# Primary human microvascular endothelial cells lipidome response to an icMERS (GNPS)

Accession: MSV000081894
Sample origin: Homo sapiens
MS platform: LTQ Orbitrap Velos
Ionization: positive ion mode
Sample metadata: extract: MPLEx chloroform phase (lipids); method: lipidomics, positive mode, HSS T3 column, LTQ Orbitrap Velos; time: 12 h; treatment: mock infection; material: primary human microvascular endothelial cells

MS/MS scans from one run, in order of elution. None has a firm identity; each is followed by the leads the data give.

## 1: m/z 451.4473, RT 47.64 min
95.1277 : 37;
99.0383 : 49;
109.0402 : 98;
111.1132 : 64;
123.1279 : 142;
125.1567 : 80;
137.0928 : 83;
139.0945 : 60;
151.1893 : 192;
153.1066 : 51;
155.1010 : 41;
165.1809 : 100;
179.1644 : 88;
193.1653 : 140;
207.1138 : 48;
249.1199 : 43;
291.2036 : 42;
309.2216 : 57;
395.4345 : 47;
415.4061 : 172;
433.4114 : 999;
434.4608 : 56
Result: Tentative composition C30H59O2+. This scan alone may not settle the call. Much of the strong signal is not assigned to this ion.

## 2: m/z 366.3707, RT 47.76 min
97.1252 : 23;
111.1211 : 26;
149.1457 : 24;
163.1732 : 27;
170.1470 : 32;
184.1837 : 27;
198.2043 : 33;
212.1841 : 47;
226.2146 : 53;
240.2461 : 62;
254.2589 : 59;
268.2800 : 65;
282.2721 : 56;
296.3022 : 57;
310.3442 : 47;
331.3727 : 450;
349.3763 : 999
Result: The ion is C24H48NO+. This scan alone may not settle the call. Much of the strong signal is not assigned to this ion.

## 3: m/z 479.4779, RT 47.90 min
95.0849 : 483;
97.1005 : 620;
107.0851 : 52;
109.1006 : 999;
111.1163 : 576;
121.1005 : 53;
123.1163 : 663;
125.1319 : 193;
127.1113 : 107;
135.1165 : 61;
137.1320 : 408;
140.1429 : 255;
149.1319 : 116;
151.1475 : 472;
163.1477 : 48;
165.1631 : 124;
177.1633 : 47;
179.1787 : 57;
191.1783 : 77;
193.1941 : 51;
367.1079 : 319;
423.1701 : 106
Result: Tentatively the lipid FA 32:1 (C32H62O2, [M+H]+). This scan alone may not settle the call. Estimated probability 0.56.
Fragment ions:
- m/z 95.0849 C7H11+
- m/z 97.1005 C7H13+
- m/z 107.0851 C8H11+
- m/z 109.1006 C8H13+
- m/z 111.1163 C8H15+
- m/z 121.1005 C9H13+
- m/z 123.1163 C9H15+
- m/z 125.1319 C9H17+
- m/z 127.1113 C8H15O+
- m/z 135.1165 C10H15+
- m/z 137.1320 C10H17+
- m/z 149.1319 C11H17+
- m/z 151.1475 C11H19+
- m/z 163.1477 C12H19+
- m/z 165.1631 C12H21+
- m/z 177.1633 C13H21+
- m/z 179.1787 C13H23+
- m/z 191.1783 C14H23+
- m/z 193.1941 C14H25+

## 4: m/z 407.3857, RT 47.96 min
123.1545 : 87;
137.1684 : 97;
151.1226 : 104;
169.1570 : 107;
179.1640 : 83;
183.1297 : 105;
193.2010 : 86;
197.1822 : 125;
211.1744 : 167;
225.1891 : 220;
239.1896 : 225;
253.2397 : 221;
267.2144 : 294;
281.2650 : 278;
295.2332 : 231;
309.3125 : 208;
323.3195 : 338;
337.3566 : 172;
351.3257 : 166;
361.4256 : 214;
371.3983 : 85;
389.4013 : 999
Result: The ion is C27H51O2+. This scan alone may not settle the call. Much of the strong signal is not assigned to this ion.

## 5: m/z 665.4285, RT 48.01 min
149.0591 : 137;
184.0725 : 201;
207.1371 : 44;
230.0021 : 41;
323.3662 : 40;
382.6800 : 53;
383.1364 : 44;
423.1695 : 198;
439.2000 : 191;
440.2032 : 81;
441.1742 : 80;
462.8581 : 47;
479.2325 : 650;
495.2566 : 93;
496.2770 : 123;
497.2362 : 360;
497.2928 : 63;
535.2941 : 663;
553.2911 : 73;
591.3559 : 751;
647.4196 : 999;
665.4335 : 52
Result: Losses from the precursor: H2O to 647.4196. Ranked ion formulas (unconfirmed): C43H57N2O4+ 0.58. Top candidate: [M+H]+ of C43H56N2O4. If C43H57N2O4+: main product ions: 647.4196 C43H55N2O3+, 591.3559 C39H47N2O3+, 535.2941 C35H39N2O3+, 479.2325 C31H31N2O3+, 439.2000 C28H27N2O3+, 423.1695 C27H23N2O3+, 383.1364 C24H19N2O3+, 323.3662 C23H47+, 207.1371 C13H19O2+, 149.0591 C9H9O2+.

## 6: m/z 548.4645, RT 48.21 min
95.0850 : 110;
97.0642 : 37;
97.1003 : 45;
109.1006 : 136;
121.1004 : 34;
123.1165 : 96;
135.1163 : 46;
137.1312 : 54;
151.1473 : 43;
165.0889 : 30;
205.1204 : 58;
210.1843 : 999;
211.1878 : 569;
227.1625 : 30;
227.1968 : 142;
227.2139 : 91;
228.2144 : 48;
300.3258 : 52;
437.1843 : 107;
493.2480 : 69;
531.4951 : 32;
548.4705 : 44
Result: Tentative composition C34H62NO4+. This scan alone may not settle the call. Estimated probability 0.81.
Fragment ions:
- m/z 95.0850 C7H11+
- m/z 97.1003 C7H13+
- m/z 109.1006 C8H13+
- m/z 123.1165 C9H15+
- m/z 135.1163 C10H15+
- m/z 137.1312 C10H17+
- m/z 151.1473 C11H19+
- m/z 205.1204 C13H17O2+
- m/z 210.1843 C13H24NO+
- m/z 300.3258 C19H42NO+
- m/z 548.4705 C34H62NO4+ precursor

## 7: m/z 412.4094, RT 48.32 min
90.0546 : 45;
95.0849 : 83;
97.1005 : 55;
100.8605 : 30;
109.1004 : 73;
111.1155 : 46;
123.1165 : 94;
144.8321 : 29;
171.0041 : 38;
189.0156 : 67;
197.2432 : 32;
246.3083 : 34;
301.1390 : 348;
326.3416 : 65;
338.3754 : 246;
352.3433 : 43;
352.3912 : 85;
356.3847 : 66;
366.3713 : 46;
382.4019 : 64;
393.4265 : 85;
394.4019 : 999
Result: Low-mass fragments fit 123.1165 C9H15+, 109.1004 C8H13+, 97.1005 C7H13+, 95.0849 C7H11+.

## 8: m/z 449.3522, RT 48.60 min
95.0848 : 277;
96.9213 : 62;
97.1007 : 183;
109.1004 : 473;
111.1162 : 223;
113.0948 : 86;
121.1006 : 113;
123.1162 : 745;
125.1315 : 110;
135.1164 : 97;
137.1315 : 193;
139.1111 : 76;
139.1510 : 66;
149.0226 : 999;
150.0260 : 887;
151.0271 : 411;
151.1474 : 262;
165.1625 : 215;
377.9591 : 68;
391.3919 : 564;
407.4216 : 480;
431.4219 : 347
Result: Low-mass fragments fit 165.1625 C12H21+, 151.1474 C11H19+, 139.1111 C9H15O+, 137.1315 C10H17+, 135.1164 C10H15+, 125.1315 C9H17+, 123.1162 C9H15+, 121.1006 C9H13+, 111.1162 C8H15+, 109.1004 C8H13+, 97.1007 C7H13+, 95.0848 C7H11+.

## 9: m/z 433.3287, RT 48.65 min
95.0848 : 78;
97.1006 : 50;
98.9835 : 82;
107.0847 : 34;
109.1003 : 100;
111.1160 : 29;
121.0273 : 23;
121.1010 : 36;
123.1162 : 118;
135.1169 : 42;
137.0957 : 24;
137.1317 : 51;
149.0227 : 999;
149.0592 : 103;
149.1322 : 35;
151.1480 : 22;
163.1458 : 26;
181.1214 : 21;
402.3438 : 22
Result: Ion C27H45O4+, likely [M+H]+ of C27H44O4; structure open. Class: Benzene and substituted derivatives. Estimated probability 0.85.
Fragment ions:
- m/z 95.0848 C7H11+
- m/z 97.1006 C7H13+
- m/z 109.1003 C8H13+
- m/z 123.1162 C9H15+
- m/z 135.1169 C10H15+
- m/z 137.1317 C10H17+
- m/z 149.0227 C8H5O3+
- m/z 149.0592 C9H9O2+

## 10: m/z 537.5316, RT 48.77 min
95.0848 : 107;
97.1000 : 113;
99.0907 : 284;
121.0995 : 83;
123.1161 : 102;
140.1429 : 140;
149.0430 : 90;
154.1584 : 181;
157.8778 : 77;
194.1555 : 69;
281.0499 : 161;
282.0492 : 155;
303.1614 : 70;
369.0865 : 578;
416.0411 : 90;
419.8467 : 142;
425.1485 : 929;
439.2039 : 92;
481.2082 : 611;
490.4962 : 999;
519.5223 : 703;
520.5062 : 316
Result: Ion C34H69N2O2+, likely [M+H]+ of C34H68N2O2; structure open. Estimated probability 0.75.
Candidates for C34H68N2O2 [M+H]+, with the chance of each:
- N-(1-amino-3-hydroxyoctadec-4-en-2-yl)hexadecanamide, CCCCCCCCCCCCCC=CC(O)C(CN)NC(=O)CCCCCCCCCCCCCCC, p=14%
- not listed, p=86%
Fragment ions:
- m/z 95.0848 C7H11+
- m/z 97.1000 C7H13+
- m/z 99.0907 C5H11N2+
- m/z 123.1161 C9H15+
- m/z 140.1429 C9H18N+
- m/z 154.1584 C10H20N+
- m/z 490.4962 C33H64NO+ (CH5NO lost)
- m/z 519.5223 C34H67N2O+ (H2O lost)
- m/z 520.5062 C34H66NO2+ (NH3 lost)

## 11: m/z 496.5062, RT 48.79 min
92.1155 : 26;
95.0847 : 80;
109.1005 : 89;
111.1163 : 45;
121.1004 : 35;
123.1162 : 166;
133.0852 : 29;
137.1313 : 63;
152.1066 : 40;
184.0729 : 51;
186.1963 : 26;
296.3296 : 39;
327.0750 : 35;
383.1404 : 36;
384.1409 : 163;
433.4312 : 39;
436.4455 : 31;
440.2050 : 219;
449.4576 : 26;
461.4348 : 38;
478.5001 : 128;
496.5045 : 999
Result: Tentative composition C32H66NO2+. Another ion of the same compound would help confirm this.

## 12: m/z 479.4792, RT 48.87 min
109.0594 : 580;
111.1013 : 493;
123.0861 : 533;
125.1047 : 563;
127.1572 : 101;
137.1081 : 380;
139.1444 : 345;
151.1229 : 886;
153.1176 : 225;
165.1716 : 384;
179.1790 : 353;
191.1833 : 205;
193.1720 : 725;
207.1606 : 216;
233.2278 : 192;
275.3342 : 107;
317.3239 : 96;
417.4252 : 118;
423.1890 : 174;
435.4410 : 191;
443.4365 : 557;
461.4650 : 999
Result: Tentative composition C32H63O2+. This scan alone may not settle the call. Much of the strong signal is not assigned to this ion.

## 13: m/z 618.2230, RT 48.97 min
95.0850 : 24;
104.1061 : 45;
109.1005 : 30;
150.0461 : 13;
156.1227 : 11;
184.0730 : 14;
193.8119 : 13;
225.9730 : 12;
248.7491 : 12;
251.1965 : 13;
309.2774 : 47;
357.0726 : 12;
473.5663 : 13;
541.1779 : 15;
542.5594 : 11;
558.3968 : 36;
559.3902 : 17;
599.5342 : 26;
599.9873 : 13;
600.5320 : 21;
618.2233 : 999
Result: Low-mass fragments fit 109.1005 C8H13+, 104.1061 C5H14NO+, 95.0850 C7H11+. Commonly read as 104.1061 (choline), though other structures fit.

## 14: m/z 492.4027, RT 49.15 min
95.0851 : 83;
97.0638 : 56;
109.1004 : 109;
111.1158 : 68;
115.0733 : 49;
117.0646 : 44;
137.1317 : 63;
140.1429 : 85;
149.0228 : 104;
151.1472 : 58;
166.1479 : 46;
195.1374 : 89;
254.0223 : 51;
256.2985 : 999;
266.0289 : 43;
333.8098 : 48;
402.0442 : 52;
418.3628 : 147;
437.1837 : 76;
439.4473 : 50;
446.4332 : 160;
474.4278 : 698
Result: Low-mass fragments fit 151.1472 C11H19+, 140.1429 C9H18N+, 137.1317 C10H17+, 111.1158 C8H15+, 109.1004 C8H13+, 95.0851 C7H11+.

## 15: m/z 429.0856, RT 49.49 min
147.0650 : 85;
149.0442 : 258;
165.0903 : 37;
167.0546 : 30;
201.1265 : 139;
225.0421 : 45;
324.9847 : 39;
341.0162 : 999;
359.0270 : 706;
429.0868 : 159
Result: Likely siloxane background ion. Estimated probability 0.95.

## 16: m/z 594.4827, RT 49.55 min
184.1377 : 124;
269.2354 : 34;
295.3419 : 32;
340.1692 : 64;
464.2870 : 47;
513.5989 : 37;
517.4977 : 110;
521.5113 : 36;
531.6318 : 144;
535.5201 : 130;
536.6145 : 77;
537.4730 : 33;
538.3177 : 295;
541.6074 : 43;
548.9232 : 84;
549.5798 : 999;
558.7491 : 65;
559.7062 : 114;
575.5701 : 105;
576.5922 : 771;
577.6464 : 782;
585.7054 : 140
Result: The ion is C32H69NO6P+. This scan alone may not settle the call. Much of the strong signal is not assigned to this ion.

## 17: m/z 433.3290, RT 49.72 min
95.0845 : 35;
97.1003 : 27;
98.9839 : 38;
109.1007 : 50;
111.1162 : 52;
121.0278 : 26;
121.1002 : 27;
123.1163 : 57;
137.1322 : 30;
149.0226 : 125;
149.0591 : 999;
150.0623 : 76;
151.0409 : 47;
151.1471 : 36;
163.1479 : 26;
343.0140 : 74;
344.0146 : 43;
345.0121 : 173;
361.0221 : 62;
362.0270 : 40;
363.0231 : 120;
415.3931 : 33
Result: Tentative composition C27H45O4+. Estimated probability 0.51.
Fragment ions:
- m/z 109.1007 C8H13+
- m/z 111.1162 C8H15+
- m/z 123.1163 C9H15+
- m/z 149.0226 C8H5O3+
- m/z 149.0591 C9H9O2+

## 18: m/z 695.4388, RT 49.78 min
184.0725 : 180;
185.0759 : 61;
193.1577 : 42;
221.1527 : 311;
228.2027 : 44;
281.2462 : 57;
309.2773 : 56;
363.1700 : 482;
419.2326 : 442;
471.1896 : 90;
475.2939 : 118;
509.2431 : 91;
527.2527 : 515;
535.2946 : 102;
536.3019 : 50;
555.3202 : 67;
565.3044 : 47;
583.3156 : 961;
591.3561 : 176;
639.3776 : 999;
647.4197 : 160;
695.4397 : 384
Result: Losses from the precursor: C4H8 to 639.3776. Ranked ion formulas (unconfirmed): C42H64O6P+ 0.31.

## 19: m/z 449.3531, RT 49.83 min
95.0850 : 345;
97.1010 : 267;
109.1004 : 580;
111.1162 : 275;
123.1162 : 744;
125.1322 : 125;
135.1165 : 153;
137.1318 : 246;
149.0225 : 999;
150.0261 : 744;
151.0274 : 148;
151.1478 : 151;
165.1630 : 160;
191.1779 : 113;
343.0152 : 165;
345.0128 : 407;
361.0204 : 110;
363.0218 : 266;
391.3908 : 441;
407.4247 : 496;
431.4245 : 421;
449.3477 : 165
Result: Low-mass fragments fit 165.1630 C12H21+, 151.1478 C11H19+, 137.1318 C10H17+, 135.1165 C10H15+, 125.1322 C9H17+, 123.1162 C9H15+, 111.1162 C8H15+, 109.1004 C8H13+, 97.1010 C7H13+, 95.0850 C7H11+.

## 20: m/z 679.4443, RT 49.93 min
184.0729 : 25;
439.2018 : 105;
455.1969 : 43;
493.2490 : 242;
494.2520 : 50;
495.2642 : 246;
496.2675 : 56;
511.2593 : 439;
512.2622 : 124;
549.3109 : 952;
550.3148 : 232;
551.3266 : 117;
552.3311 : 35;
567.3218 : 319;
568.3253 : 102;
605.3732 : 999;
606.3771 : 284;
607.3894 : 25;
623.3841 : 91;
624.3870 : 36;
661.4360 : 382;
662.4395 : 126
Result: Tentative composition C42H64O5P+. Estimated probability 0.51.
Fragment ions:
- m/z 439.2018 C26H32O4P+
- m/z 455.1969 C26H32O5P+
- m/z 493.2490 C30H38O4P+ (C12H26O lost)
- m/z 495.2642 C30H40O4P+ (C12H24O lost)
- m/z 511.2593 C30H40O5P+ (C12H24 lost)
- m/z 549.3109 C34H46O4P+ (C8H18O lost)
- m/z 551.3266 C34H48O4P+ (C8H16O lost)
- m/z 567.3218 C34H48O5P+ (C8H16 lost)
- m/z 605.3732 C38H54O4P+ (C4H10O lost)
- m/z 623.3841 C38H56O5P+ (C4H8 lost)
- m/z 661.4360 C42H62O4P+ (H2O lost)

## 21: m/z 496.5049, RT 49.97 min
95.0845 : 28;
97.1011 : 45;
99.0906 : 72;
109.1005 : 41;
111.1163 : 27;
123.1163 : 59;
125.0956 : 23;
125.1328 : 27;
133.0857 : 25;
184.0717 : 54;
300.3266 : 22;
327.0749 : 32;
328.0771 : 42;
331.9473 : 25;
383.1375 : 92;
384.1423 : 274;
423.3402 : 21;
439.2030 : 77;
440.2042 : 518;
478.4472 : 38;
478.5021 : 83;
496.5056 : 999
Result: Tentative composition C32H66NO2+. This scan alone may not settle the call.

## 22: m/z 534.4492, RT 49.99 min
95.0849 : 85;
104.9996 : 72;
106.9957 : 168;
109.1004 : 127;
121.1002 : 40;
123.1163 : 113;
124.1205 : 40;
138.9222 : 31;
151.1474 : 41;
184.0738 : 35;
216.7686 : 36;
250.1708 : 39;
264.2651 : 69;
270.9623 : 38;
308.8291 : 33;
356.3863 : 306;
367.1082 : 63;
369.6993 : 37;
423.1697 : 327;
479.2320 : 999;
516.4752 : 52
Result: Low-mass fragments fit 123.1163 C9H15+, 109.1004 C8H13+, 95.0849 C7H11+.
